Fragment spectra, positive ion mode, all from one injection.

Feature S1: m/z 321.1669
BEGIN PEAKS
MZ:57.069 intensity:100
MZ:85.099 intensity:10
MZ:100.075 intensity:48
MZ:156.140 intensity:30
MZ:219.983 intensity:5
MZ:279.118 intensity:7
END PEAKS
Fragments with one fitting formula: 156.140 C9H18NO+, 57.069 C4H9+. No confident formula. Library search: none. Elutes at 27.3 min.

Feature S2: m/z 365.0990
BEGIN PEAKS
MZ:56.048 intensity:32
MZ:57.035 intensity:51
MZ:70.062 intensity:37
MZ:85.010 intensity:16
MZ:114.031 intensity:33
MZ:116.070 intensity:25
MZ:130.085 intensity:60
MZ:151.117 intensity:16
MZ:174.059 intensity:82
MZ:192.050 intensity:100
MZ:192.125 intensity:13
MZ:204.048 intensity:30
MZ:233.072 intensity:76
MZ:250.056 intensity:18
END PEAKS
Fragments with one fitting formula: 116.070 C5H10NO2+, 56.048 C3H6N+. Ranked ion formulas (unconfirmed): C17H21N2O3S2+, score 0.18. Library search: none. Elutes at 27.5 min.

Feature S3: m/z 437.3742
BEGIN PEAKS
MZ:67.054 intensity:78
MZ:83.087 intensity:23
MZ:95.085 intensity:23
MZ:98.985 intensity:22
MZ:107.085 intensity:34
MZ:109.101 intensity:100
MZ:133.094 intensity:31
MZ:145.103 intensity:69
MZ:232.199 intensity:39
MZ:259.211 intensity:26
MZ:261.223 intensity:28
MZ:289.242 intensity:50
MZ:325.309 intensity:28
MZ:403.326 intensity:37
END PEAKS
No confident formula. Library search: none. Elutes at 27.0 min.

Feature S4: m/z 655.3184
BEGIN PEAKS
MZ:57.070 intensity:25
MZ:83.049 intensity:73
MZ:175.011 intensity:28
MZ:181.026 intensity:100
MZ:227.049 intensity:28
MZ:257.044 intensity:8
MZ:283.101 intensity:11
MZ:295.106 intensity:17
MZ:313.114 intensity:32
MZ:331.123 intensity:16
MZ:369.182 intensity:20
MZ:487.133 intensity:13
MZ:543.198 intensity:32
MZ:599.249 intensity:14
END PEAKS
Tentative composition C33H53O9P2+. Elutes at 26.7 min.
Possible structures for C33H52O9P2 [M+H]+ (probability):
CC(C)(C)c1ccc(OP(=O)(O)OCC2(CO)COP(=O)(Oc3ccc(C(C)(C)C)cc3C(C)(C)C)OC2)c(C(C)(C)C)c1 (in silico): 0.13
not listed: 0.87
Assigned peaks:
57.070: C4H9+
83.049: C5H7O+
181.026: C5H10O5P+
369.182: C19H30O5P+
487.133: C21H29O9P2+
599.249: C29H45O9P2+ (loss of C4H8)

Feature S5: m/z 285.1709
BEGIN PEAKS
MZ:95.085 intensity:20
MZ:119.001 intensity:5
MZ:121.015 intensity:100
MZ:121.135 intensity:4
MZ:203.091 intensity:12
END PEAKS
Ranked ion formulas (unconfirmed): C15H25O5+, score 0.42; C16H21N4O+, score 0.35. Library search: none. Elutes at 27.2 min.

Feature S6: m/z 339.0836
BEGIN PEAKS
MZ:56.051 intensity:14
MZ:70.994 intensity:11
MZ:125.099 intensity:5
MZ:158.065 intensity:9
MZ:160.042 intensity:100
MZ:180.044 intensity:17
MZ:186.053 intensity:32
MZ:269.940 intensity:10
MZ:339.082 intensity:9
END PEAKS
Tentatively Pyochelin Methyl Ester, COC(=O)C1CSC(C2CSC(c3ccccc3O)=N2)N1C or a related isomer (C15H18N2O3S2, [M+H]+). Elutes at 27.0 min.
Possible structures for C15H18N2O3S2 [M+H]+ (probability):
Thiazostatin B, CN1C(C2CSC(c3ccccc3O)=N2)SCC1(C)C(=O)O: 0.21
Pyochelin Methyl Ester, COC(=O)C1CSC(C2CSC(c3ccccc3O)=N2)N1C: 0.21
not listed: 0.58
Assigned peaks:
56.051: C3H6N+
70.994: C3H3S+
158.065: C7H12NOS+
160.042: C6H10NO2S+
186.053: C11H8NO2+
339.082: C15H19N2O3S2+ precursor

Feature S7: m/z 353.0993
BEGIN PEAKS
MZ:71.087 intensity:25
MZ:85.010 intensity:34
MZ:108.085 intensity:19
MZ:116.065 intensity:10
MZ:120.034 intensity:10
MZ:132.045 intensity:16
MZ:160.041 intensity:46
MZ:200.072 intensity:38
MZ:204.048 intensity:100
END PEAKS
Ion C16H21N2O3S2+, likely [M+H]+ of C16H20N2O3S2; structure open. Elutes at 26.6 min.
Possible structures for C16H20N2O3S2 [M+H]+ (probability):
COC(=O)C1CSC(C2CSC(c3ccc(C)cc3O)=N2)N1C: 0.46
Watasemycin B, CC1SC(c2ccccc2O)=NC1C1SCC(C)(C(=O)O)N1C: 0.18
not listed: 0.36
Assigned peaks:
71.087: C5H11+
85.010: C4H5S+
132.045: C8H6NO+
160.041: C6H10NO2S+
204.048: C11H10NOS+

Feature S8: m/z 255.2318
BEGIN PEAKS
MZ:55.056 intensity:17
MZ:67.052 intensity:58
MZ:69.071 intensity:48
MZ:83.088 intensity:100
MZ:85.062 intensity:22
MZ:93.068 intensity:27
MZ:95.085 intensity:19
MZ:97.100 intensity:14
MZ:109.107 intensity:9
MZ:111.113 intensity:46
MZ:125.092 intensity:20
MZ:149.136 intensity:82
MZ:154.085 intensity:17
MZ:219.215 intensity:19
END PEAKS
Ion C16H31O2+, likely [M+H]+ of C16H30O2; structure open. Some main peaks are unassigned, so the spectrum may be mixed. Elutes at 26.5 min.

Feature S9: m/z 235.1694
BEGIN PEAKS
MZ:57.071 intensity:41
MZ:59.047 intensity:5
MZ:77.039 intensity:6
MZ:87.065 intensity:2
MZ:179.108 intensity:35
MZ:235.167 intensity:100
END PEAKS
Likely 3,5-Ditert-butyl-4-hydroxybenzaldehyde, CC(C)(C)c1cc(C=O)cc(C(C)(C)C)c1O (C15H22O2, [M+H]+). Elutes at 26.8 min.
Possible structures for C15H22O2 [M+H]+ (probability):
3,5-Ditert-butyl-4-hydroxybenzaldehyde, CC(C)(C)c1cc(C=O)cc(C(C)(C)C)c1O: 0.76
3,5-Di-tert-butylsalicylaldehyde, CC(C)(C)c1cc(C=O)c(O)c(C(C)(C)C)c1: 0.12
not listed: 0.12
Assigned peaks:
57.071: C4H9+ from *C(C)(C)C
59.047: C3H7O+
77.039: C6H5+ phenyl
179.108: C11H15O2+ from *c1cc(C=O)cc(C(C)(C)C)c1O
235.167: C15H23O2+ precursor

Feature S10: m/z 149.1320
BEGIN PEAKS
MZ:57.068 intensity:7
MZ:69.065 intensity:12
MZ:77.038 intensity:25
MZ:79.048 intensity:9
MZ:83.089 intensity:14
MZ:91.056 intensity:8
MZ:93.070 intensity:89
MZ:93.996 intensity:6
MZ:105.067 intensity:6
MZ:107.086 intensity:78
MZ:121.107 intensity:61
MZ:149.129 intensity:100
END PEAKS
Precursor loses C3H6 to 107.086, C4H8 to 93.070. Fragments with one fitting formula: 93.070 C7H9+, 57.068 C4H9+. No confident formula. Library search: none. Elutes at 26.9 min.

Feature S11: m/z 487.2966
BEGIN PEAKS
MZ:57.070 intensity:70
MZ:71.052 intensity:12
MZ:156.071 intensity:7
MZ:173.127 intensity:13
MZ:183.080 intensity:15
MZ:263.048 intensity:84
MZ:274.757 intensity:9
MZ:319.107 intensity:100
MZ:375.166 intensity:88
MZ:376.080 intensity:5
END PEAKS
[M+H]+ of C29H43O4P; best candidate, uncertain: CC(C)(C)c1cc2c(c(C(C)(C)C)c1)OP(=O)(O)Oc1c(cc(C(C)(C)C)cc1C(C)(C)C)C2. Elutes at 26.9 min.

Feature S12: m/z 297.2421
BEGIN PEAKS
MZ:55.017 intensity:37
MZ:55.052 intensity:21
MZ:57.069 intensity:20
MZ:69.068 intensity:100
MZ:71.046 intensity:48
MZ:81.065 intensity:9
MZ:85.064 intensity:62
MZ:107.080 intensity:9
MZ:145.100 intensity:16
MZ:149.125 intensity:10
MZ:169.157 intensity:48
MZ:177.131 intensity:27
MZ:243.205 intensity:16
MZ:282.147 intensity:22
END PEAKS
Tentative composition C18H33O3+. Elutes at 27.5 min.
Assigned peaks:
55.017: C3H3O+
57.069: C4H9+
69.068: C5H9+
85.064: C5H9O+
145.100: C11H13+
169.157: C11H21O+

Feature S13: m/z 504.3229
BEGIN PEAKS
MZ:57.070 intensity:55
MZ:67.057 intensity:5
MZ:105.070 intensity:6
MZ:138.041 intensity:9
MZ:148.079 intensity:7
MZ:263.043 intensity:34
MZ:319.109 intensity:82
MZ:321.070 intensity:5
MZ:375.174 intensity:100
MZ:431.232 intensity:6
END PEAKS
[M+NH4]+ of C29H43O4P; best candidate, uncertain: CC(C)(C)c1cc2c(c(C(C)(C)C)c1)OP(=O)(O)Oc1c(cc(C(C)(C)C)cc1C(C)(C)C)C2. Elutes at 26.9 min.
Possible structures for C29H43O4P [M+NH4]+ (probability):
CC(C)(C)c1cc2c(c(C(C)(C)C)c1)OP(=O)(O)Oc1c(cc(C(C)(C)C)cc1C(C)(C)C)C2: 0.56
not listed: 0.44
Assigned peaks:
57.070: C4H9+
105.070: C8H9+
319.109: C17H20O4P+
375.174: C21H28O4P+
431.232: C25H36O4P+ (loss of C4H11N)

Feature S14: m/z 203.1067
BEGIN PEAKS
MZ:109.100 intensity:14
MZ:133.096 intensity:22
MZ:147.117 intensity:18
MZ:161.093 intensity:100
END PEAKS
The ion is C13H15O2+. A better scan would help confirm this. Some main peaks are unassigned, so the spectrum may be mixed. Elutes at 27.0 min.

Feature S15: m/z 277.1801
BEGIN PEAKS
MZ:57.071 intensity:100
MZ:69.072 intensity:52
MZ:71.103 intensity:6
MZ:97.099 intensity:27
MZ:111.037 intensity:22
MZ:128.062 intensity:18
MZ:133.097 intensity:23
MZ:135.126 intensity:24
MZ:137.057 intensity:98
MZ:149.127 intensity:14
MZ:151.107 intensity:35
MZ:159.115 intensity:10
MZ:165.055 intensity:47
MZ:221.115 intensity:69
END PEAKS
Ion C17H25O3+, likely [M+H]+ of C17H24O3; structure open. Some main peaks are unassigned, so the spectrum may be mixed. Elutes at 26.5 min.

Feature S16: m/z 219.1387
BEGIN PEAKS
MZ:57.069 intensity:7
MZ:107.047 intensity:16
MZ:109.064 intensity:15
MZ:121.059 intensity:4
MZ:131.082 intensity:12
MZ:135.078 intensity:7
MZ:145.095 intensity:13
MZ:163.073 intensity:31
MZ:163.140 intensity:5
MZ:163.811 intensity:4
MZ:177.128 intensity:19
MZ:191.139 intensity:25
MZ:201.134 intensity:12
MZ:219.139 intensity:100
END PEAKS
The ion is C14H19O2+. A better scan would help confirm this. Elutes at 26.5 min.

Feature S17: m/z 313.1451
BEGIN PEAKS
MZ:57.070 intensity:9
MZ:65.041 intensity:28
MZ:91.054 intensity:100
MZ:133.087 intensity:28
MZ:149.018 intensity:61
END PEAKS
Likely Benzyl butyl phthalate, CCCCOC(=O)c1ccccc1C(=O)OCc1ccccc1 or a close isomer (C19H20O4, [M+H]+). Class: Benzene and substituted derivatives. Elutes at 27.2 min.
Possible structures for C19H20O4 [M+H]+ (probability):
Benzyl butyl phthalate, CCCCOC(=O)c1ccccc1C(=O)OCc1ccccc1: 0.82
not listed: 0.18
Assigned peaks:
57.070: C4H9+
91.054: C7H7+

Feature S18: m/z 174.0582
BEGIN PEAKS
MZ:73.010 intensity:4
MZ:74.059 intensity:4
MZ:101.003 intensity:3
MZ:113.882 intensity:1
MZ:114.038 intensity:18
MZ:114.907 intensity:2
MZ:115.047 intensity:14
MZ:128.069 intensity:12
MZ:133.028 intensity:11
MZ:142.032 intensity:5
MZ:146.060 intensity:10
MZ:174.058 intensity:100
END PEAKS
Probably not a sample metabolite as such: calcium adduct ion, CaC9H12N+. Elutes at 26.6 min.

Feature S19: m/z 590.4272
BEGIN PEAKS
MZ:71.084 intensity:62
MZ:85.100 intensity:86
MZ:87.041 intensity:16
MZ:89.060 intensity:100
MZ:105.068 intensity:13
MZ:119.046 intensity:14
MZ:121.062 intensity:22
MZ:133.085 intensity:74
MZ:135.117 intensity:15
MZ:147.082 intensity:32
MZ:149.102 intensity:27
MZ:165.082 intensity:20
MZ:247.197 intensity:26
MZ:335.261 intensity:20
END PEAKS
[M+NH4]+ of C31H56O9; best candidate, uncertain: CCCCCCCCCc1ccc(OCCOCCOCCOCCOCCOCCOCCOCCO)cc1. Class: Phenol ethers. Elutes at 27.4 min.
Possible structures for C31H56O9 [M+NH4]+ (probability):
CCCCCCCCCc1ccc(OCCOCCOCCOCCOCCOCCOCCOCCO)cc1: 0.69
CCCCCCC(C)(C)c1ccc(OCCOCCOCCOCCOCCOCCOCCOCCO)cc1: 0.03
not listed: 0.28
Assigned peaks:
71.084: C5H11+
85.100: C6H13+
105.068: C8H9+
135.117: C10H15+
147.082: C10H11O+

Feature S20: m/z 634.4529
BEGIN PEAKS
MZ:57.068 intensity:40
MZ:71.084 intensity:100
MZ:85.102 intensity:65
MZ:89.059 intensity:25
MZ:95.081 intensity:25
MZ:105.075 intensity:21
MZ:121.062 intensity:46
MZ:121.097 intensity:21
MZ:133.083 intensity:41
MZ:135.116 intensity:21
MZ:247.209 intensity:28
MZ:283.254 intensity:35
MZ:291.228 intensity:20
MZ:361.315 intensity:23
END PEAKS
The ion is C33H64NO10+. Elutes at 27.4 min.

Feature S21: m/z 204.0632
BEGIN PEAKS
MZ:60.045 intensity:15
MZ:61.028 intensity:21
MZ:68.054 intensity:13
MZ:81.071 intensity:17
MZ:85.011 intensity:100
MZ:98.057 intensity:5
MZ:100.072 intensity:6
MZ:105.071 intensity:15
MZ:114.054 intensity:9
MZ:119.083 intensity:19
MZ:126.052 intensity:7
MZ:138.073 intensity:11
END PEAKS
Fragments with one fitting formula: 81.071 C6H9+, 61.028 C2H5O2+, 60.045 C2H6NO+. No confident formula. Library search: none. Elutes at 26.7 min.

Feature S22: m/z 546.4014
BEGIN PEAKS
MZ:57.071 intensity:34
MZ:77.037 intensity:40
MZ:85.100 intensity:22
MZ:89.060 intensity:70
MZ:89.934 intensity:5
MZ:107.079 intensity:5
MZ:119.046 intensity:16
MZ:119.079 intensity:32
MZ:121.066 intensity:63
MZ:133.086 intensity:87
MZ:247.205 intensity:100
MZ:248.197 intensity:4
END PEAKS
[M+NH4]+ of C29H52O8; best candidate, uncertain: CCCCCCCCCc1ccc(OCCOCCOCCOCCOCCOCCOCCO)cc1. Class: Phenol ethers. Elutes at 27.5 min.
Possible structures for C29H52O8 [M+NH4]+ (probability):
CCCCCCCCCc1ccc(OCCOCCOCCOCCOCCOCCOCCO)cc1: 0.67
CCCCCCCCCc1ccccc1OCCOCCOCCOCCOCCOCCOCCO: 0.04
not listed: 0.29
Assigned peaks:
57.071: C4H9+
77.037: C6H5+
85.100: C6H13+
121.066: C8H9O+
247.205: C17H27O+

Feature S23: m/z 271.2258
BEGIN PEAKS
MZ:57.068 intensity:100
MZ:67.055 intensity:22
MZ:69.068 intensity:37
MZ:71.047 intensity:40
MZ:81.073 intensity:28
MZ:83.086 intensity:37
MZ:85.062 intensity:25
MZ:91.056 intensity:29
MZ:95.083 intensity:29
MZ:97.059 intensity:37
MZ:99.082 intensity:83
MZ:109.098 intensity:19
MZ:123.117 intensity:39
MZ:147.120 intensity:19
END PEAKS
The ion is C16H31O3+. A better scan would help confirm this. Some main peaks are unassigned, so the spectrum may be mixed. Elutes at 26.8 min.

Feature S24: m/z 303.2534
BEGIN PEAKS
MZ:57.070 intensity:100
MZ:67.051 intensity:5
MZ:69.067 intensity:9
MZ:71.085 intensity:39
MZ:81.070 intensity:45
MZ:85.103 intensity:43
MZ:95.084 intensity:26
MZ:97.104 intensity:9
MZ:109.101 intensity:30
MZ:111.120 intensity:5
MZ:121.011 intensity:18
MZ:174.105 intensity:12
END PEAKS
A weak lead: MG 14:0, C17H34O4, [M+H]+. Elutes at 27.4 min.
Assigned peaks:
57.070: C4H9+
71.085: C5H11+
81.070: C6H9+
95.084: C7H11+
109.101: C8H13+

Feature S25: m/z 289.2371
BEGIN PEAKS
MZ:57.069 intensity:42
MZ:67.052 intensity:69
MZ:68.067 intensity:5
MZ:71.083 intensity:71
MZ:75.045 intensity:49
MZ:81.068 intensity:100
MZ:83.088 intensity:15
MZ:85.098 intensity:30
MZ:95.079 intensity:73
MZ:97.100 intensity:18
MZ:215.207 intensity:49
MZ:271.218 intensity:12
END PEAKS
A weak lead: MG 13:0, C16H32O4, [M+H]+. Some main peaks are unassigned, so the spectrum may be mixed. Elutes at 27.0 min.

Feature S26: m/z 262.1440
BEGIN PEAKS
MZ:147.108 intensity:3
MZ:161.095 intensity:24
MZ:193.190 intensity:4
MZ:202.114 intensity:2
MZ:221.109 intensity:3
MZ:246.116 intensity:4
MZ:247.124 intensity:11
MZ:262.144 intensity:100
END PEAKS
The ion is C15H20NO3+. Another ion of the same compound would help confirm this. Elutes at 27.0 min.

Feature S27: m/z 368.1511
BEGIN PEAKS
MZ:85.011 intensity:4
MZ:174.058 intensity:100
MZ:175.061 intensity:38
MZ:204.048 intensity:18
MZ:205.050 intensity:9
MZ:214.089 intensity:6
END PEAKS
Ranked ion formulas (unconfirmed): C18H26NO5S+, score 0.22. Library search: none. Elutes at 26.7 min.

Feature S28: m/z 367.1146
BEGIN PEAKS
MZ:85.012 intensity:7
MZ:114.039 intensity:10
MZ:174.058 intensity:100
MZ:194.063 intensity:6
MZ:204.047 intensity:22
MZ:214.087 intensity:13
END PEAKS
Ranked ion formulas (unconfirmed): C13H23N2O8S+, score 0.17. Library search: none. Elutes at 27.4 min.

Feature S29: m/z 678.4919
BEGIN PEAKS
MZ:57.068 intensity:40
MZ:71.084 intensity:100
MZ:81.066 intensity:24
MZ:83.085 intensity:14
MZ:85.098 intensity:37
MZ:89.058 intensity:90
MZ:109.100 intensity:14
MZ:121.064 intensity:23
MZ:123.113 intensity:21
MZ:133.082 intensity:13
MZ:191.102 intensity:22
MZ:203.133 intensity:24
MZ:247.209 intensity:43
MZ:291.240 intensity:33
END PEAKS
Fragments with one fitting formula: 89.058 C4H9O2+, 83.085 C6H11+, 71.084 C5H11+, 57.068 C4H9+. Possible markers: 89.058 (polyethylene glycol unit). No confident formula. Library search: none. Elutes at 27.4 min.

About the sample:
Organism or sample type: Streptomyces sp.
Instrument: 6530A Q-TOF LC/MS
Latitude and longitude as deposited: 18.06 N, 89.48 W
Title: Mexican Actinobacterial Isolates
